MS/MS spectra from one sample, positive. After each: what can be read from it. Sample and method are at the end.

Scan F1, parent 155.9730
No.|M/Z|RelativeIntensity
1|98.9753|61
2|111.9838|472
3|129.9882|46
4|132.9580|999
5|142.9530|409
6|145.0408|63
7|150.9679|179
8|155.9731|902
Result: Reads as inorganic or metal-containing ion. Confidence 0.80. Observed at 0.7 min.

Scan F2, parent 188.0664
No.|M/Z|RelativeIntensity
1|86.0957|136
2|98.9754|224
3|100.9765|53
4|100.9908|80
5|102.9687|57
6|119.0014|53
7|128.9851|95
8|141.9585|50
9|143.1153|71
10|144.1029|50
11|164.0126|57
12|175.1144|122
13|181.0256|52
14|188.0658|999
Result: Tentative composition C9H11NNaO2+. This ion alone may not settle the call. Observed at 0.8 min.

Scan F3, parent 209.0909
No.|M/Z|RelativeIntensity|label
1|94.0646|601|C6H8N+ from *c1ccccc1N
2|99.0088|113|
3|105.0443|111|C6H5N2+
4|110.0686|73|
5|118.0618|224|
6|120.0436|193|C7H6NO+ from *C(=O)c1ccccc1N
7|136.0744|565|C8H10NO+ from *CC(=O)c1ccccc1N
8|146.0578|926|C9H8NO+ (loss of CH5NO2)
9|150.0579|148|
10|163.0859|200|C9H11N2O+ (loss of CH2O2)
11|174.0567|222|
12|192.0661|999|
13|193.0595|69|C9H9N2O3+ (loss of CH4)
14|209.0897|755|C10H13N2O3+ precursor
Result: [M+H]+ of C10H12N2O3: Kynurenine, Nc1ccccc1C(=O)CC(N)C(=O)O. Class: Organooxygen compounds. Confidence 0.96. Observed at 0.8 min.
Chance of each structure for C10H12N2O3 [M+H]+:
- Kynurenine, Nc1ccccc1C(=O)CC(N)C(=O)O, p=96%
- other, p=4%

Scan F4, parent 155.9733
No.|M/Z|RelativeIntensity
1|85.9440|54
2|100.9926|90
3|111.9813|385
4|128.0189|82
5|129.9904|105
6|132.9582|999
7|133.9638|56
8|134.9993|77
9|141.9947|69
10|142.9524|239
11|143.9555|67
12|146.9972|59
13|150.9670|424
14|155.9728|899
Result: Reads as inorganic or metal-containing ion. Confidence 0.80. Observed at 0.8 min.

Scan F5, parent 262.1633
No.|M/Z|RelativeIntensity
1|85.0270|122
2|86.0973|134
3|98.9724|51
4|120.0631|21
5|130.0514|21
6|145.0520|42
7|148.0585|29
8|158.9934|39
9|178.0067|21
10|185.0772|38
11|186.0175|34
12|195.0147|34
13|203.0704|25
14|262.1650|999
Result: Tentative composition C12H24NO5+. This scan alone may not settle the call. Observed at 0.8 min.

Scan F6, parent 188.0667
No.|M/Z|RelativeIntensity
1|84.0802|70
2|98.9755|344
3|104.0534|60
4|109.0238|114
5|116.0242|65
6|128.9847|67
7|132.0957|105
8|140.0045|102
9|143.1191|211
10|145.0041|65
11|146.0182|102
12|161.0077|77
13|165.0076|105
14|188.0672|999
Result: Tentative composition C9H11NNaO2+. This ion alone may not settle the call. Observed at 0.8 min.

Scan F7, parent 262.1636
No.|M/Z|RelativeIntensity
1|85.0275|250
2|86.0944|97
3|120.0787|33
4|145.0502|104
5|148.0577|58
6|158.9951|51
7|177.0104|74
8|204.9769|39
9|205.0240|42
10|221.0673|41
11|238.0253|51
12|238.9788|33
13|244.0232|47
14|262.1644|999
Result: Tentative composition C12H24NO5+. This scan alone may not settle the call. Observed at 0.8 min.

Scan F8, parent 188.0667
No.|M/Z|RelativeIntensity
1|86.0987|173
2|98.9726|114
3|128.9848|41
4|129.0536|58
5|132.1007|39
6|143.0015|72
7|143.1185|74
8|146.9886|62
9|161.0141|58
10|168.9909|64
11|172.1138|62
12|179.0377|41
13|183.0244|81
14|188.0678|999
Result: The ion is C9H11NNaO2+. This ion alone may not settle the call. Observed at 0.8 min.

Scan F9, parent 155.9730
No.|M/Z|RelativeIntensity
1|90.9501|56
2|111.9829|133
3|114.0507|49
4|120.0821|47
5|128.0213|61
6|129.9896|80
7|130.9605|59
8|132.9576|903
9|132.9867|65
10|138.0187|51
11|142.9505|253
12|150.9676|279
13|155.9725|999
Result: Reads as inorganic or metal-containing ion. Confidence 0.80. Observed at 0.8 min.

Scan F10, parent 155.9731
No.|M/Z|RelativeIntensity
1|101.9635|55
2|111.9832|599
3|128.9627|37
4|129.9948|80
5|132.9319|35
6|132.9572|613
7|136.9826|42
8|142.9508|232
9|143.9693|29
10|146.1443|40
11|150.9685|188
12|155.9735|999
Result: Reads as inorganic or metal-containing ion. Confidence 0.80. Observed at 0.8 min.

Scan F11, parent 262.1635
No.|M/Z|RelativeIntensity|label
1|85.0272|196|C4H5O2+
2|86.0948|150|C5H12N+
3|127.0885|31|
4|133.0662|25|
5|145.0472|38|C6H9O4+
6|148.0594|38|C5H10NO4+
7|158.9090|28|
8|158.9699|24|
9|160.0003|35|
10|176.9814|41|
11|199.0702|24|
12|216.1171|24|
13|218.9946|24|
14|262.1638|999|C12H24NO5+ precursor
Result: Tentative composition C12H24NO5+. This scan alone may not settle the call. Confidence 0.82. Observed at 0.8 min.

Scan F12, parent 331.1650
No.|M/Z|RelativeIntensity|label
1|120.0790|617|C8H10N+
2|121.0810|113|
3|125.9883|47|
4|136.0602|74|C4H10NO4+
5|137.0424|346|
6|149.0538|59|C4H9N2O4+
7|150.0558|50|
8|156.0784|66|C11H10N+
9|166.0863|999|C9H12NO2+
10|167.0887|160|
11|223.0621|47|
12|242.0469|65|
13|265.0296|63|
14|329.1541|69|
Result: Tentatively Phenylalanine, NC(Cc1ccccc1)C(=O)O (C9H11NO2, [2M+H]+). This ion alone may not settle the call. Confidence 0.68. Observed at 0.8 min.

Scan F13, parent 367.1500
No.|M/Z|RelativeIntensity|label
1|118.0622|101|
2|137.0424|112|C4H9O5+
3|144.0813|240|
4|170.0571|126|
5|192.9760|186|
6|202.0862|128|C12H12NO2+
7|229.1038|101|C11H17O5+
8|230.0817|134|
9|236.9661|128|
10|247.1069|519|C13H15N2O3+
11|294.1334|115|C15H20NO5+ (loss of C2H3NO2)
12|332.1118|213|C17H18NO6+ (loss of H2O + NH3)
13|350.1325|134|
14|367.1480|999|C17H23N2O7+ precursor
Result: Ion C17H23N2O7+, likely [M+H]+ of C17H22N2O7; structure open. This scan alone may not settle the call. Confidence 0.71. Observed at 0.8 min.
Chance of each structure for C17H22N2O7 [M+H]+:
- Tryptophan 2-C-mannoside, NC(Cc1c(C2OC(CO)C(O)C(O)C2O)[nH]c2ccccc12)C(=O)O, p=10%
- other, p=90%

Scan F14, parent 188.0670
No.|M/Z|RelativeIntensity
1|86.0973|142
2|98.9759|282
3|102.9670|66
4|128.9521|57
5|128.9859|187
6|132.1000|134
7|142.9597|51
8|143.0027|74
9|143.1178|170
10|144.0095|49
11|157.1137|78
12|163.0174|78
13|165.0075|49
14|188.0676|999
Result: The ion is C9H11NNaO2+. This ion alone may not settle the call. Observed at 0.9 min.

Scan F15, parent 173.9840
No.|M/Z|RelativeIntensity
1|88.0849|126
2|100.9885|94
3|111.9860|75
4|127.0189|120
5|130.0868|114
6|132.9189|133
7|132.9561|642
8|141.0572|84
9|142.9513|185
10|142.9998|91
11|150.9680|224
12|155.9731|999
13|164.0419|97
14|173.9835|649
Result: Reads as inorganic or metal-containing ion. Confidence 0.80. Observed at 0.9 min.

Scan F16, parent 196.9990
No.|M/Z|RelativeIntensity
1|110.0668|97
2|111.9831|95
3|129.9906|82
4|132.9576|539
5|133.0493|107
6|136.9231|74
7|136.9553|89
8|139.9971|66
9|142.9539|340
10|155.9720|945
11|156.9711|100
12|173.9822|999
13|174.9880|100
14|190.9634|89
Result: Reads as inorganic or metal-containing ion. Confidence 0.80. Observed at 0.9 min.

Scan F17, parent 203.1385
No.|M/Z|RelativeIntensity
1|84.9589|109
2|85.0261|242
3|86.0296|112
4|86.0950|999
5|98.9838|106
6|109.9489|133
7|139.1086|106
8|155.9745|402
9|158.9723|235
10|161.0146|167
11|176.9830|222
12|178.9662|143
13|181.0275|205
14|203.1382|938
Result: The ion is C9H19N2O3+. This scan alone may not settle the call. Observed at 0.9 min.

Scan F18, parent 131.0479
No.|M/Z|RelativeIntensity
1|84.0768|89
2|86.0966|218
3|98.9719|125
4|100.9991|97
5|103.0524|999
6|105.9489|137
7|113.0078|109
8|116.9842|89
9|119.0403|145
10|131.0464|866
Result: Mass differences fit CO to 103.0524. Observed at 0.9 min.

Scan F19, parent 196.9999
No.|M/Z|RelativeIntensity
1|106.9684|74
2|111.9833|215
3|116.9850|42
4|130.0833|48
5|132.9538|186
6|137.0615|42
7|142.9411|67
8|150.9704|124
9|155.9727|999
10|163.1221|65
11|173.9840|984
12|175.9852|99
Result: Reads as inorganic or metal-containing ion. Confidence 0.80. Observed at 0.9 min.

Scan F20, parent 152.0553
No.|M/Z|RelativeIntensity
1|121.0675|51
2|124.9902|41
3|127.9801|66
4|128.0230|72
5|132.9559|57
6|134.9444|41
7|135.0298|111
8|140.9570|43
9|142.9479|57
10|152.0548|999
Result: Tentative composition C5H6N5O+. This scan alone may not settle the call. Observed at 0.9 min.

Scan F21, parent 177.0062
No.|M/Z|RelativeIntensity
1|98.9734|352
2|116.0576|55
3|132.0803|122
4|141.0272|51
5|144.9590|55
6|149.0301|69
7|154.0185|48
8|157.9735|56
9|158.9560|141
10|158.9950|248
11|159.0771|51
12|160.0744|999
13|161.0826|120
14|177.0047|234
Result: Mass differences fit H2O to 158.9950. Observed at 0.9 min.

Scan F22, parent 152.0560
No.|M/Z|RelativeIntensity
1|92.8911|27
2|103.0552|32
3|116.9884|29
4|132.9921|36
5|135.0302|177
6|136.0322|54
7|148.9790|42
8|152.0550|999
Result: Tentative composition C5H6N5O+. Observed at 0.9 min.

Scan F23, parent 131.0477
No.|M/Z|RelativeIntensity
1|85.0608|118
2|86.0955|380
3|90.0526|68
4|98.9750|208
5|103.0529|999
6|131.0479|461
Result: Mass differences fit CO to 103.0529. Observed at 0.9 min.

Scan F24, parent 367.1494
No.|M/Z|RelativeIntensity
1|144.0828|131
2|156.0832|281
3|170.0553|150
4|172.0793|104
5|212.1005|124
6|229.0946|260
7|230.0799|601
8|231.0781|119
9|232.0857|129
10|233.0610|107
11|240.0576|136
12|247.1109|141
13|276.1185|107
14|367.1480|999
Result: Tentative composition C17H23N2O7+. This scan alone may not settle the call. Observed at 0.9 min.

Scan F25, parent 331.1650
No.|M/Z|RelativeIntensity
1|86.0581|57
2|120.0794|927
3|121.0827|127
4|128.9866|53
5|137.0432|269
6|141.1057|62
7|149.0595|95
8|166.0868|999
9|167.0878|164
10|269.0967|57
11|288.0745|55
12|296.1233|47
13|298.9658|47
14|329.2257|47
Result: Tentative composition C18H23N2O4+. This ion alone may not settle the call. Observed at 0.9 min.

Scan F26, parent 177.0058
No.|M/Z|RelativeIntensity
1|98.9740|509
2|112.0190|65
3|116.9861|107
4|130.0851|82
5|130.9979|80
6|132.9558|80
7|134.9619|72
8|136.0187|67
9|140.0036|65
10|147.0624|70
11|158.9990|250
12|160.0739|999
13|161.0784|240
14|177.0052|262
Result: Reads as inorganic or metal-containing ion. This scan alone may not settle the call. Confidence 0.78. Observed at 0.9 min.

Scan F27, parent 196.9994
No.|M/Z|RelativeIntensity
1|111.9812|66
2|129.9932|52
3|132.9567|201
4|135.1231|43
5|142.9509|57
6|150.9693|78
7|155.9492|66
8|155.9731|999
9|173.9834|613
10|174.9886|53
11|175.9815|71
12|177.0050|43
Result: Reads as inorganic or metal-containing ion. Confidence 0.80. Observed at 0.9 min.

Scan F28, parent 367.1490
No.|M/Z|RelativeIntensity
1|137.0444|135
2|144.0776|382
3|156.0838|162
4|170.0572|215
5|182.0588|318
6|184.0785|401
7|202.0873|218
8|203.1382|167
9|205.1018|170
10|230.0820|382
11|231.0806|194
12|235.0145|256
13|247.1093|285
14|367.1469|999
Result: Tentative composition C17H23N2O7+. This scan alone may not settle the call. Observed at 1.0 min.

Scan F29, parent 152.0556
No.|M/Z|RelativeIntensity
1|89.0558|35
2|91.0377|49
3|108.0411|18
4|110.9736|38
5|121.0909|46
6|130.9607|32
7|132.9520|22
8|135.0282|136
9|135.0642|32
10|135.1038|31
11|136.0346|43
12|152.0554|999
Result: The ion is C5H6N5O+. This scan alone may not settle the call. Observed at 1.0 min.

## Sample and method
Species: Mus musculus
Acquired on: maXis
Preparation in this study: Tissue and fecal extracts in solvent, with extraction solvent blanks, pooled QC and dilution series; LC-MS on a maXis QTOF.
Title: CalTech murine model autism study
